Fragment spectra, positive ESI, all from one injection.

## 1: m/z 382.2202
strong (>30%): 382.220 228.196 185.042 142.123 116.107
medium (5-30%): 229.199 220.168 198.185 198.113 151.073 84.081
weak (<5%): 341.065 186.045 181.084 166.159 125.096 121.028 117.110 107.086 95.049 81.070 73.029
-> Likely formula C18H33NO6 ([M+Na]+, ion C18H33NNaO6+). Another ion of the same compound would help confirm this. Confidence 0.88. Retention 133 s.
Peak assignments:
- 382.220 = C18H33NNaO6+ precursor
- 228.196 = C13H26NO2+ (loss of C5H7NaO4)
- 220.168 = C12H23NNaO+ (loss of C6H10O5)
- 198.185 = C12H24NO+ (loss of C6H9NaO5)
- 198.113 = C10H16NO3+ (loss of C8H17NaO3)
- 185.042 = C6H10NaO5+ (loss of C12H23NO)
- 151.073 = C7H12NaO2+
- 142.123 = C8H16NO+
- 116.107 = C6H14NO+
- 84.081 = C5H10N+

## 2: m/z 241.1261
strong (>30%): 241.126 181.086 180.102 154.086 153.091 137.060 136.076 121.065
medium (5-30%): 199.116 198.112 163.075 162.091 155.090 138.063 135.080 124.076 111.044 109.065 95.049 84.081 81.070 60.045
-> Composition C12H18NO4+; not identified further. The selected precursor is its M+1 isotope peak. Confidence 0.92. Retention 129 s.

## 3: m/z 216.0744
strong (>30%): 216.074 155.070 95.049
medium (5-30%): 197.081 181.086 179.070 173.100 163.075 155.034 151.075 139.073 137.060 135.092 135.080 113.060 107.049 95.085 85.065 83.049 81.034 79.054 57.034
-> Small ions: 155.070 C8H11O3+, 155.034 C7H7O4+, 137.060 C8H9O2+, 135.092 C8H11N2+, 113.060 C6H9O2+, 107.049 C7H7O+, 95.085 C7H11+, 95.049 C6H7O+, 85.065 C5H9O+, 83.049 C5H7O+, 81.034 C5H5O+, 79.054 C6H7+, 57.034 C3H5O+. No formula scored well. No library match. Retention 107 s.

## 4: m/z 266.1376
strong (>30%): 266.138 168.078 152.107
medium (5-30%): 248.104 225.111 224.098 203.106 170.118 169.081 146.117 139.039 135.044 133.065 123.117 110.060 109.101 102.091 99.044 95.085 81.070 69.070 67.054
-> Ion formula probably C14H20NO4+. Confidence 0.76. Retention 144 s.
Peak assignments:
- 266.138 = C14H20NO4+ precursor
- 248.104 = C14H16O4+•
- 203.106 = C13H15O2+ (loss of CH5NO2)
- 170.118 = C9H16NO2+ (loss of C5H4O2)
- 168.078 = C9H12O3+•
- 152.107 = C9H14NO+ (loss of C5H6O3)
- 139.039 = C7H7O3+ (loss of C7H13NO)
- 135.044 = C8H7O2+ (loss of C6H13NO2)
- 133.065 = C9H9O+ (loss of C5H11NO3)
- 123.117 = C9H15+ (loss of C5H5NO4)
- 109.101 = C8H13+ (loss of C6H7NO4)
- 99.044 = C5H7O2+ (loss of C9H13NO2)
- 95.085 = C7H11+ (loss of C7H9NO4)
- 81.070 = C6H9+ (loss of C8H11NO4)
- 69.070 = C5H9+ (loss of C9H11NO4)
- 67.054 = C5H7+ (loss of C9H13NO4)

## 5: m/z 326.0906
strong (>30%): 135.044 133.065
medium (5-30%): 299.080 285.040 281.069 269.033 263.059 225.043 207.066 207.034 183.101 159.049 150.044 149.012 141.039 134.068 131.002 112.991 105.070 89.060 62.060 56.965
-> Neutral losses: HCN to 299.080, CH3NO to 281.069. Small ions: 105.070 C8H9+, 89.060 C4H9O2+, 62.060 C2H8NO+. No formula scored well. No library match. Retention 145 s.

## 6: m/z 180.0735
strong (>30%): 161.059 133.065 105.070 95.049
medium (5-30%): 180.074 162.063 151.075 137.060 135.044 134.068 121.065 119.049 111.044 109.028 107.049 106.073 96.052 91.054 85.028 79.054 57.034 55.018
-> Likely formula C10H10O3 ([M+H]+, ion C10H11O3+). The selected precursor is its M+1 isotope peak. Confidence 0.81. Retention 123 s.

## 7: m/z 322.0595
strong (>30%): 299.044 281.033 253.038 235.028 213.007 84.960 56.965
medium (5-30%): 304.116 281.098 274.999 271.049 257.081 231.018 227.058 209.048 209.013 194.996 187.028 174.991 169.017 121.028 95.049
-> Likely calcium adduct ion: CaC13H16NO6+. Confidence 0.72. Retention 136 s.

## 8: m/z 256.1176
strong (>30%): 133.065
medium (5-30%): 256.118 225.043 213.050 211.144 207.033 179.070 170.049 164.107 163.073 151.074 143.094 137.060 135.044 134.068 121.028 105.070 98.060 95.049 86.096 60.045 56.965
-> Ion formula probably C12H18NO5+. Confidence 0.63. Retention 143 s.
Peak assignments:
- 256.118 = C12H18NO5+ precursor
- 179.070 = C10H11O3+ (loss of C2H7NO2)
- 164.107 = C10H14NO+ (loss of C2H4O4)
- 137.060 = C8H9O2+ (loss of C4H9NO3)
- 135.044 = C8H7O2+ (loss of C4H11NO3)
- 133.065 = C9H9O+ (loss of C3H9NO4)
- 121.028 = C7H5O2+ (loss of C5H13NO3)
- 105.070 = C8H9+ (loss of C4H9NO5)
- 98.060 = C5H8NO+ (loss of C7H10O4)
- 95.049 = C6H7O+ (loss of C6H11NO4)
- 86.096 = C5H12N+ (loss of C7H6O5)
- 60.045 = C2H6NO+ (loss of C10H12O4)

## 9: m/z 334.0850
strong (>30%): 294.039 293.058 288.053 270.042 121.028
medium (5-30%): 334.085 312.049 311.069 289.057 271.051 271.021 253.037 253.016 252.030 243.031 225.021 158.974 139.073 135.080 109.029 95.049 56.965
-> Small ions: 135.080 C9H11O+, 109.029 C6H5O2+, 95.049 C6H7O+. No formula scored well. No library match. Retention 115 s.

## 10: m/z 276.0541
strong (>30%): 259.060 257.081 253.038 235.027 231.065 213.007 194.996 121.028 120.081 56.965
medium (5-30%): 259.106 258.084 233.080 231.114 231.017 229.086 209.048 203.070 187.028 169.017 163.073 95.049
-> Likely metal adduct ion. Confidence 0.65. Retention 113 s.

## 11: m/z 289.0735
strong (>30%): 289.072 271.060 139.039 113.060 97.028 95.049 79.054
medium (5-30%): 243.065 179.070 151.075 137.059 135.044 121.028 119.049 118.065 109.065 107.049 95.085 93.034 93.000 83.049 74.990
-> Ranked ion formulas (unconfirmed): C15H14ClN2O2+ (78% of fragment height); C12H17O6S+ (85% of fragment height). The first would be C15H13ClN2O2 as [M+H]+. Under C15H14ClN2O2+: fragment formulas: 151.075 C9H11O2+, 137.059 C8H9O2+, 135.044 C8H7O2+, 121.028 C7H5O2+, 119.049 C8H7O+, 118.065 C8H8N+, 113.060 C6H9O2+, 109.065 C7H9O+, 107.049 C7H7O+, 97.028 C5H5O2+, 95.085 C7H11+, 95.049 C6H7O+, 93.034 C6H5O+, 83.049 C5H7O+, 79.054 C6H7+. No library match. Retention 105 s.

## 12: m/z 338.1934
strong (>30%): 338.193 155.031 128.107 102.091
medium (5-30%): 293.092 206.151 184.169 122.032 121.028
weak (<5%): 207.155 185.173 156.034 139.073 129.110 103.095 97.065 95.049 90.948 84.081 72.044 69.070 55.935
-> Ion formula probably C16H29NNaO5+. Confidence 0.64. Retention 126 s.
Peak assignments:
- 338.193 = C16H29NNaO5+ precursor
- 206.151 = C11H21NNaO+ (loss of C5H8O4)
- 184.169 = C11H22NO+ (loss of C5H7NaO4)
- 155.031 = C5H8NaO4+ (loss of C11H21NO)
- 128.107 = C7H14NO+
- 121.028 = C7H5O2+
- 102.091 = C5H12NO+
Structure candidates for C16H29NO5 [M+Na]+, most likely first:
- 12% COC(=O)CCC(=O)OC1CC(C)(C)N(CCO)C(C)(C)C1 (in silico)
- 88% not listed

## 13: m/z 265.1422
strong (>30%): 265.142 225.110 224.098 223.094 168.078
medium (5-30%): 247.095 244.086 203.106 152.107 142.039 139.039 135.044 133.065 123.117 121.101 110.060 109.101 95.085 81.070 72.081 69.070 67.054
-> Ion formula probably C15H21O4+. This scan alone may not settle the call. Retention 133 s.

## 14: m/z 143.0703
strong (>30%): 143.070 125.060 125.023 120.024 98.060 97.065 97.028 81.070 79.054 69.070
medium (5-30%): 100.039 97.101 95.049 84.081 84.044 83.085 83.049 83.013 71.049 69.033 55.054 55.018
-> Neutral losses: H2O to 125.060, CH2O2 to 97.065, C2H6O to 97.028, CH2O2 + H2O to 79.054. Small ions: 125.060 C7H9O2+, 100.039 C4H6NO2+, 98.060 C5H8NO+, 97.065 C6H9O+, 97.028 C5H5O2+, 95.049 C6H7O+, 84.044 C4H6NO+, 83.085 C6H11+, 83.049 C5H7O+, 83.013 C4H3O2+, 81.070 C6H9+, 79.054 C6H7+, 71.049 C4H7O+, 69.070 C5H9+, 69.033 C4H5O+, 55.054 C4H7+, 55.018 C3H3O+. No formula scored well. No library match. Retention 113 s.

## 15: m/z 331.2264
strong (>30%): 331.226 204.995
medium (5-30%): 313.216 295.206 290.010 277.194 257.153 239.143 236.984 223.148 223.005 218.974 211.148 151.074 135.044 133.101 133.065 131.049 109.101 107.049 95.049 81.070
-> Composition C21H31O3+; not identified further. Confidence 0.96. Retention 145 s.
Peak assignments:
- 331.226 = C21H31O3+ precursor
- 313.216 = C21H29O2+ (loss of H2O)
- 295.206 = C21H27O+ (loss of 2 H2O)
- 277.194 = C21H25+ (loss of 3 H2O)
- 257.153 = C17H21O2+ (loss of C4H10O)
- 211.148 = C16H19+ (loss of C5H12O3)
- 135.044 = C8H7O2+ (loss of C13H24O)
- 133.101 = C10H13+ (loss of C11H18O3)
- 133.065 = C9H9O+ (loss of C12H22O2)
- 131.049 = C9H7O+
- 109.101 = C8H13+
- 107.049 = C7H7O+
- 95.049 = C6H7O+
- 81.070 = C6H9+
Structure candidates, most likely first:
- 33% Bezisterim, C#CC1(O)CCC2C3C(O)C=C4CC(O)CCC4(C)C3CCC21C as [M+H]+
- 3% Alfadolone, CC12CC(=O)C3C(CCC4CC(O)CCC43C)C1CCC2C(=O)CO as [M+H-H2O]+
- 64% not listed

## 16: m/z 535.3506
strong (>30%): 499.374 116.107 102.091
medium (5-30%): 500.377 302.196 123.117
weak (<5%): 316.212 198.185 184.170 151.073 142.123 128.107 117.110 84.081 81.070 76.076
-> Neutral losses: HCl to 499.374. Small ions: 123.117 C9H15+, 116.107 C6H14NO+, 102.091 C5H12NO+. No formula scored well. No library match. Retention 147 s.

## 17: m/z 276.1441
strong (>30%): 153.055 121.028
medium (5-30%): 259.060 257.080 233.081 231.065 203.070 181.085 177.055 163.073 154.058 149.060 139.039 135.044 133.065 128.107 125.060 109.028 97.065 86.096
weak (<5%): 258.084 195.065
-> Likely calcium adduct ion: CaC7H25N4O3Na+. Confidence 0.50. Retention 147 s.

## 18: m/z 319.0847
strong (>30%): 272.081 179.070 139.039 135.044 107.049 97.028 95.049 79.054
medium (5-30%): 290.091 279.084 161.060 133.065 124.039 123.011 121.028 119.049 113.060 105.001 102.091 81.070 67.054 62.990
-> Ion formula probably C13H19O7S+. Confidence 0.63. Retention 139 s.
Peak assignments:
- 179.070 = C10H11O3+ (loss of C3H8O4S)
- 161.060 = C10H9O2+ (loss of C3H10O5S)
- 139.039 = C7H7O3+ (loss of C6H12O4S)
- 135.044 = C8H7O2+ (loss of C5H12O5S)
- 133.065 = C9H9O+ (loss of C4H10O6S)
- 123.011 = C3H7O3S+ (loss of C10H12O4)
- 121.028 = C7H5O2+ (loss of C6H14O5S)
- 119.049 = C8H7O+
- 113.060 = C6H9O2+
- 107.049 = C7H7O+
- 105.001 = C3H5O2S+
- 97.028 = C5H5O2+
- 95.049 = C6H7O+
- 81.070 = C6H9+
- 79.054 = C6H7+
- 67.054 = C5H7+
- 62.990 = CH3OS+

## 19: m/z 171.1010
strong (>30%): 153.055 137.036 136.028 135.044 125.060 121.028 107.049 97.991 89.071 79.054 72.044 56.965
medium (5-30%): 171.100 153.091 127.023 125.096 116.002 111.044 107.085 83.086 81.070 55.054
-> Ion formula probably C9H15O3+. Retention 125 s.

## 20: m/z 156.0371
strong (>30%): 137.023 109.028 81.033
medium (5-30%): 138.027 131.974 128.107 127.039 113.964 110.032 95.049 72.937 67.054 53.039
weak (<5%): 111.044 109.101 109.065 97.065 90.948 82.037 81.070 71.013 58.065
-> Likely formula C7H6O4 ([M+H]+, ion C7H7O4+). The selected precursor is its M+1 isotope peak. Confidence 0.78. Retention 115 s.

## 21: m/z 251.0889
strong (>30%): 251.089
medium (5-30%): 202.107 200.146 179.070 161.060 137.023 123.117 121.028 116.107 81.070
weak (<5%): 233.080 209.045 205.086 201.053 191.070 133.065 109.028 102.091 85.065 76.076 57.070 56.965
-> Small ions: 123.117 C9H15+, 116.107 C6H14NO+, 109.028 C6H5O2+, 102.091 C5H12NO+, 85.065 C5H9O+, 81.070 C6H9+, 76.076 C3H10NO+, 57.070 C4H9+. No formula scored well. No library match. Retention 128 s.

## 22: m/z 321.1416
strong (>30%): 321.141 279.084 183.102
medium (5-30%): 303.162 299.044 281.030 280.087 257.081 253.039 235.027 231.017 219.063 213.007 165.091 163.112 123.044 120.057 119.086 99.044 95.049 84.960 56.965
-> Ion formula probably C14H22N2NaO5+. Another ion of the same compound would help confirm this. Retention 109 s.

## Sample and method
Source: Alternaria
Mass spectrometer: Q Exactive
Time: 3 weeks
Extract: ethyl acetate
Method: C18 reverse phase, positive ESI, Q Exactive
Material: fungal culture extract
Dataset: Chemical and Genetic Fungal Diversity
